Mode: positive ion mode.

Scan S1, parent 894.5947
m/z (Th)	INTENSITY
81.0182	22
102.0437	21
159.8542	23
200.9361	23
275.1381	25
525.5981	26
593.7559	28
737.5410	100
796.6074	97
Ion formula probably C51H86NNaO8P+. Another ion of the same compound would help confirm this.

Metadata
Sample origin: Homo sapiens
MS platform: Thermo Q Exactive Orbitrap
Study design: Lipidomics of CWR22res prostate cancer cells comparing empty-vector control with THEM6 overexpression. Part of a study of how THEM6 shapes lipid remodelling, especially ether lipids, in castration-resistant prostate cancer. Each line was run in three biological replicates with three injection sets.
Preparation in this study: Monophasic extraction of cell plates with butanol-methanol 1:1; reversed-phase Acquity CSH C18 (100 x 2.1 mm, 1.7 um) on Q Exactive Orbitrap, positive mode.
Strain: CWR22res
Extract: butanol-methanol 1:1
Genotype: empty vector control
Material: prostate cancer cells
Project: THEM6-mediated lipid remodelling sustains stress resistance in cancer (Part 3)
